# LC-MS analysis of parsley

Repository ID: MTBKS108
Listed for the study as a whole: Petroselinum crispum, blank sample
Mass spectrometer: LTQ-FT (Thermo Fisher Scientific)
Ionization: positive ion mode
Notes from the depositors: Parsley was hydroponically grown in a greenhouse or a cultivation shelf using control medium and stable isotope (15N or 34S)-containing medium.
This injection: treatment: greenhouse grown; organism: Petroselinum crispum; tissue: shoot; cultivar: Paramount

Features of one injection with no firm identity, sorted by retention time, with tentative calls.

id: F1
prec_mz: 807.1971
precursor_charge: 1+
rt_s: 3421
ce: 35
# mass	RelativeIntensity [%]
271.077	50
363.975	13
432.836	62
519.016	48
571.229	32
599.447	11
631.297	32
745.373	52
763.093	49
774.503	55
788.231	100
Ion formula probably C36H39O21+. This ion alone may not settle the call. Some main peaks are unassigned, so the spectrum may be mixed.

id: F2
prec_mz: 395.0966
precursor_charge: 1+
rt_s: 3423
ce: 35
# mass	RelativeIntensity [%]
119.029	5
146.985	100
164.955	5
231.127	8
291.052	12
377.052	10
Ion formula C18H19O10+; adduct and structure open. This scan alone may not settle the call. Some main peaks are unassigned, so the spectrum may be mixed.

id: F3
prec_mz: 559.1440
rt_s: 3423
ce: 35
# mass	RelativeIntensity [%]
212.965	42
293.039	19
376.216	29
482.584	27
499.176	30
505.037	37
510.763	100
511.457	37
Ion formula probably C27H27O13+. This scan alone may not settle the call. Some main peaks are unassigned, so the spectrum may be mixed.

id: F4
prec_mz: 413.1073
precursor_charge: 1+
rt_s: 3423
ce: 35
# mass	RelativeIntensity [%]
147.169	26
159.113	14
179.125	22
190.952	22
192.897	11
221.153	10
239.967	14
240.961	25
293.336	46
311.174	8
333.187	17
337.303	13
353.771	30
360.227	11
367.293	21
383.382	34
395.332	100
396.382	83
Ion formula C18H21O11+; adduct and structure open. This ion alone may not settle the call. Some main peaks are unassigned, so the spectrum may be mixed.

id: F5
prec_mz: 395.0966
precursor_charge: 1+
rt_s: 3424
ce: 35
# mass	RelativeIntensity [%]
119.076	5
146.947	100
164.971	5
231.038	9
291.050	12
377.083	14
Ion formula C18H19O10+; adduct and structure open. This scan alone may not settle the call. Some main peaks are unassigned, so the spectrum may be mixed.

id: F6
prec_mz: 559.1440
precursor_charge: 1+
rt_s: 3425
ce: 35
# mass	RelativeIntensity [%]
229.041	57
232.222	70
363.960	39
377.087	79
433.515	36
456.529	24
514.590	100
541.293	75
Ion formula probably C27H27O13+. This scan alone may not settle the call. Some main peaks are unassigned, so the spectrum may be mixed.

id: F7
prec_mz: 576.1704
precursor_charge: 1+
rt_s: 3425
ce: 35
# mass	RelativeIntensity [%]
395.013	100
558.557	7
Ion formula probably C27H30NO13+. This ion alone may not settle the call. Confidence 0.68.
Peak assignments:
395.013: C15H9NO12+•

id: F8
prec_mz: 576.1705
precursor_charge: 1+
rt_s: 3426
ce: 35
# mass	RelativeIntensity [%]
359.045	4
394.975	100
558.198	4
Ion formula probably C27H30NO13+. This ion alone may not settle the call. Confidence 0.65.

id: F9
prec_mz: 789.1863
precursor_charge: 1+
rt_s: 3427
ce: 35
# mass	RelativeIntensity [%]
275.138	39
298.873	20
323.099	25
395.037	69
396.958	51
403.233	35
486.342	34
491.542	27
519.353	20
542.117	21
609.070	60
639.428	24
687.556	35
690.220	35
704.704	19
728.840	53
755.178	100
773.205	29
Ion formula probably C36H37O20+. This scan alone may not settle the call. Some main peaks are unassigned, so the spectrum may be mixed.

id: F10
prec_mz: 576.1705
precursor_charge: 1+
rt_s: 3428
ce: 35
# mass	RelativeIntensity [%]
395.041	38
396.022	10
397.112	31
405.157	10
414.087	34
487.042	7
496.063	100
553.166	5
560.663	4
Ion formula probably C27H30NO13+. This ion alone may not settle the call. Some main peaks are unassigned, so the spectrum may be mixed.

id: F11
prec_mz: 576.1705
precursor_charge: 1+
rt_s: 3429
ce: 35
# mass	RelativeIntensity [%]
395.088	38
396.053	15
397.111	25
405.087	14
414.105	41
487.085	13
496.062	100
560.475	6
Ion formula probably C27H30NO13+. This ion alone may not settle the call.

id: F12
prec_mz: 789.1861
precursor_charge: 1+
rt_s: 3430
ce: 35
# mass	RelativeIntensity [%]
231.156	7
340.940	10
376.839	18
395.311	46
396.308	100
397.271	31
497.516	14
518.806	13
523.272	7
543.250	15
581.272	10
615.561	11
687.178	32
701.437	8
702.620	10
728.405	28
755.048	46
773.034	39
Ion formula probably C36H37O20+. This scan alone may not settle the call. Some main peaks are unassigned, so the spectrum may be mixed.

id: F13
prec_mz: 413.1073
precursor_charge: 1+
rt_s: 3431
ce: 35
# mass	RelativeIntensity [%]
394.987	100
Ion formula probably C18H21O11+. This ion alone may not settle the call. Some main peaks are unassigned, so the spectrum may be mixed.

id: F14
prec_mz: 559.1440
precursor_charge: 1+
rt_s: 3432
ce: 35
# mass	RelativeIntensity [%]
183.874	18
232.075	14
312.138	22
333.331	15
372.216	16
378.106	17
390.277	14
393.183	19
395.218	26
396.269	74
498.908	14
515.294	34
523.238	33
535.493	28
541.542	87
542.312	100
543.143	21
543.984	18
Ion formula probably C27H27O13+. This scan alone may not settle the call. Some main peaks are unassigned, so the spectrum may be mixed.

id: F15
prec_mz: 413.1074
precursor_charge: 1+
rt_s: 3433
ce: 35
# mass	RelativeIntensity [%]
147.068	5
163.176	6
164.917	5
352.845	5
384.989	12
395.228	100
Ion formula probably C18H21O11+. This ion alone may not settle the call. Some main peaks are unassigned, so the spectrum may be mixed.

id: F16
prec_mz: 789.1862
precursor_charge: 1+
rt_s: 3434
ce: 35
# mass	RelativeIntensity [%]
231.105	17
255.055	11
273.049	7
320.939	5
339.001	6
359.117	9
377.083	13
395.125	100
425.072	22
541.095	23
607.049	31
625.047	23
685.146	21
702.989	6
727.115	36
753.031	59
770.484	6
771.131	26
Ion formula probably C36H37O20+. This scan alone may not settle the call.

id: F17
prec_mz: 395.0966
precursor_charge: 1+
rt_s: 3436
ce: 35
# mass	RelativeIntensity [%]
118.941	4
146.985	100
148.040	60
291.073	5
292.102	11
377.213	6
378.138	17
Ion formula C18H19O10+; adduct and structure open. This scan alone may not settle the call. Some main peaks are unassigned, so the spectrum may be mixed.

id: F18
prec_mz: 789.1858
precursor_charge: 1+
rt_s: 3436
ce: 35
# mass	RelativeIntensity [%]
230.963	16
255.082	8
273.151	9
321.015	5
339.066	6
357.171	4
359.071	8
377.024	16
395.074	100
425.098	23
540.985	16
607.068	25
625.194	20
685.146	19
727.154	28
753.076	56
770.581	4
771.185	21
Ion formula probably C36H37O20+. This scan alone may not settle the call.

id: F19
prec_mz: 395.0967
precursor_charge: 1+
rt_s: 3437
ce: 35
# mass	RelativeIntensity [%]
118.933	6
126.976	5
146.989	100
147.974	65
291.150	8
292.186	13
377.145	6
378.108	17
Ion formula C18H19O10+; adduct and structure open. This scan alone may not settle the call. Some main peaks are unassigned, so the spectrum may be mixed.

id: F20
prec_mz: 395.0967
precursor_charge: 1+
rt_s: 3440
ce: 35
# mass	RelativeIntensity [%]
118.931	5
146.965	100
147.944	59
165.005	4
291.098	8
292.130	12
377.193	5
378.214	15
Ion formula C18H19O10+; adduct and structure open. This scan alone may not settle the call. Some main peaks are unassigned, so the spectrum may be mixed.

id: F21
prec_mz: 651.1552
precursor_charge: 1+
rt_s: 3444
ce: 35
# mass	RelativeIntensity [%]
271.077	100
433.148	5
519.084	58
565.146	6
Ion formula C29H31O17+; adduct and structure open. This scan alone may not settle the call.

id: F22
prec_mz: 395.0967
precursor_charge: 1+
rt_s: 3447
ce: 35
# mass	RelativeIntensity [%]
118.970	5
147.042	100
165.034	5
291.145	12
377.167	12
Ion formula C18H19O10+; adduct and structure open. This scan alone may not settle the call. Some main peaks are unassigned, so the spectrum may be mixed.

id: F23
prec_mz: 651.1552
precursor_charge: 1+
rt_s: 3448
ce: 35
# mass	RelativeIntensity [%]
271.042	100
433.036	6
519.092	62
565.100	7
Ion formula C29H31O17+; adduct and structure open. This scan alone may not settle the call.

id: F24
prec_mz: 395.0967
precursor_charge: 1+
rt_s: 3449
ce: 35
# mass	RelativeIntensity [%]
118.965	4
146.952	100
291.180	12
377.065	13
Ion formula C18H19O10+; adduct and structure open. This scan alone may not settle the call. Some main peaks are unassigned, so the spectrum may be mixed.

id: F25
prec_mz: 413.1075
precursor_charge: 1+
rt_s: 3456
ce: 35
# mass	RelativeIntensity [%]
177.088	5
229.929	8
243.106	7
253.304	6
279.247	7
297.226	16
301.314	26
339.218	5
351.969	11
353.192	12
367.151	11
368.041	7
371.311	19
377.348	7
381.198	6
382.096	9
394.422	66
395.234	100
Ion formula probably C18H21O11+. This ion alone may not settle the call. Some main peaks are unassigned, so the spectrum may be mixed.
